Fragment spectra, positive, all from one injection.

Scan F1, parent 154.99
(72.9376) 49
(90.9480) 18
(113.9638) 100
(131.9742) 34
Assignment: Likely inorganic or metal-containing ion. (p = 0.80). tR 321 s.

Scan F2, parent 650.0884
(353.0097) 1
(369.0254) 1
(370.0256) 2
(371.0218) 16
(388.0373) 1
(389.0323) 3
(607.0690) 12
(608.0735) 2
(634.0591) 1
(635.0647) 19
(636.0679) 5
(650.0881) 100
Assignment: Unknown. tR 313 s.

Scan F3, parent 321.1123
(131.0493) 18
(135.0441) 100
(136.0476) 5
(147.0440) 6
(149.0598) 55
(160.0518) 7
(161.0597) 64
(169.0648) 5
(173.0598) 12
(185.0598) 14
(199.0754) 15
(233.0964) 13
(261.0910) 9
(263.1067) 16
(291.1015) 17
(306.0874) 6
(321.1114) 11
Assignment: The ion at 161.0597 would be the monomer if this is a proton-bound dimer. tR 330 s.

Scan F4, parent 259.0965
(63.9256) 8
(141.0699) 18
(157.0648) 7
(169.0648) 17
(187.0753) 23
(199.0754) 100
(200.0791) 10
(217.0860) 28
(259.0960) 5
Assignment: Small ions: 141.0699 C11H9+. tR 321 s.

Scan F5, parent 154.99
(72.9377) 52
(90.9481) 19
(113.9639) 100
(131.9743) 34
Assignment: Likely inorganic or metal-containing ion. (p = 0.80). tR 324 s.

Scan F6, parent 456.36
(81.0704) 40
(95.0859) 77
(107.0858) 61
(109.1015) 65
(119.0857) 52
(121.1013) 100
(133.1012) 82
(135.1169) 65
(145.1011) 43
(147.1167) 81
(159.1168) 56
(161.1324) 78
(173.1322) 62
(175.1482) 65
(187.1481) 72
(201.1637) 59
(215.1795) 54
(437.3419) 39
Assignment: Small ions: 173.1322 C13H17+, 161.1324 C12H17+, 159.1168 C12H15+, 145.1011 C11H13+, 119.0857 C9H11+, 109.1015 C8H13+, 107.0858 C8H11+, 95.0859 C7H11+, 81.0704 C6H9+. tR 326 s.

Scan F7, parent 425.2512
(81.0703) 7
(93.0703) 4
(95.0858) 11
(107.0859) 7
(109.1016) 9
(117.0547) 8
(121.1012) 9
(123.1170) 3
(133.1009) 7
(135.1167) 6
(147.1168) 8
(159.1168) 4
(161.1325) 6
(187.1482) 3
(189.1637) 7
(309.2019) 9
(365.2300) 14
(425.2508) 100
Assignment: Small ions: 161.1325 C12H17+, 159.1168 C12H15+, 117.0547 C5H9O3+, 109.1016 C8H13+, 107.0859 C8H11+, 95.0858 C7H11+, 93.0703 C7H9+, 81.0703 C6H9+. tR 328 s.

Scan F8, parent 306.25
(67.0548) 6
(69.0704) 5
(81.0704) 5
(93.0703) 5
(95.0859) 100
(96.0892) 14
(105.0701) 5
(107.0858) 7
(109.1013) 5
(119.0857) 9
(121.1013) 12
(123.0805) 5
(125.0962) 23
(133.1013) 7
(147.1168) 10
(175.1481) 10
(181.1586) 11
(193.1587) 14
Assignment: C20H33O2+; most likely C20H32O2 as [M+H]+. No structure assigned. What was isolated is the M+1 isotope of that ion. (p = 0.76). tR 312 s.

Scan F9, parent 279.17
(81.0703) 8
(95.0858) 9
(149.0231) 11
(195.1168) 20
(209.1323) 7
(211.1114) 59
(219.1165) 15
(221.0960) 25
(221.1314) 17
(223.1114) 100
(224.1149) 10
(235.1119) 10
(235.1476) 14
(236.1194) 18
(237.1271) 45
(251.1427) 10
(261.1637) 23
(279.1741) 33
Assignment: Small ions: 95.0858 C7H11+, 81.0703 C6H9+. tR 324 s.

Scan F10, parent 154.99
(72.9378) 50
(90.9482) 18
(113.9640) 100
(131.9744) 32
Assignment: Likely inorganic or metal-containing ion. (p = 0.80). tR 317 s.

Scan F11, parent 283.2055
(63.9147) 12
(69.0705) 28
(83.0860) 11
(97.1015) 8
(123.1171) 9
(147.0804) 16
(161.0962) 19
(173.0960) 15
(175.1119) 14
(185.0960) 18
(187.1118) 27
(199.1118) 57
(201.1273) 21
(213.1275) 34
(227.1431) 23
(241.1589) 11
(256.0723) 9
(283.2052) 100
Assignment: Small ions: 97.1015 C7H13+, 83.0860 C6H11+, 69.0705 C5H9+. tR 319 s.

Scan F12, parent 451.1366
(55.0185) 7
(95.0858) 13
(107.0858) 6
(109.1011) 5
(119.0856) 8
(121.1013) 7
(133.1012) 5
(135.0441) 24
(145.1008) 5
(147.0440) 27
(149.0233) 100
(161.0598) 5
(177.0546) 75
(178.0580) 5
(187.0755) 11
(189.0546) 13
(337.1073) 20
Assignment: Small ions: 119.0856 C9H11+, 109.1011 C8H13+, 107.0858 C8H11+, 95.0858 C7H11+, 55.0185 C3H3O+. tR 312 s.

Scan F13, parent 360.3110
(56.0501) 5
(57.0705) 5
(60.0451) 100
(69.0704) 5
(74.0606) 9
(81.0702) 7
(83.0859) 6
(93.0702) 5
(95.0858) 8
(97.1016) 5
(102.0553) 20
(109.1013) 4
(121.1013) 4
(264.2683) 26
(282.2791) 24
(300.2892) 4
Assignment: Small ions: 102.0553 C4H8NO2+, 95.0858 C7H11+, 93.0702 C7H9+, 83.0859 C6H11+, 81.0702 C6H9+, 74.0606 C3H8NO+, 57.0705 C4H9+, 56.0501 C3H6N+. tR 325 s.

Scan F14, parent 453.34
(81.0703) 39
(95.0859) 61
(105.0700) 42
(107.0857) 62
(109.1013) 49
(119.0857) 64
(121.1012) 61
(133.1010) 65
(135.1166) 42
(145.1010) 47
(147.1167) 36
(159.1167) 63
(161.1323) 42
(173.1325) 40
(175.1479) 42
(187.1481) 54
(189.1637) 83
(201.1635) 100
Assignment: Small ions: 173.1325 C13H17+, 161.1323 C12H17+, 159.1167 C12H15+, 145.1010 C11H13+, 119.0857 C9H11+, 109.1013 C8H13+, 107.0857 C8H11+, 105.0700 C8H9+, 95.0859 C7H11+, 81.0703 C6H9+. tR 323 s.

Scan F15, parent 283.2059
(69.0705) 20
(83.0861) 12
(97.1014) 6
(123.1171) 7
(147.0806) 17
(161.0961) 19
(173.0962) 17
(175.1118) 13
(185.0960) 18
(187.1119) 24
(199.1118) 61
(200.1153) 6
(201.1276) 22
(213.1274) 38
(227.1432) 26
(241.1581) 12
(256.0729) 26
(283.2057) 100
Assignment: Small ions: 97.1014 C7H13+, 83.0861 C6H11+, 69.0705 C5H9+. tR 315 s.

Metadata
Sample origin: Euphorbiaceae
MS platform: Q-Exactive Plus
Preparation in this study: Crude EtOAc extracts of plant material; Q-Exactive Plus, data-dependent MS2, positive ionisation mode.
Extract: ethyl acetate
Material: plant crude extract
Method: Q-Exactive Plus, ddMS2, positive mode
Setting: New Caledonia
Dataset: New Caledonian Euphorbiaceae part1
MassIVE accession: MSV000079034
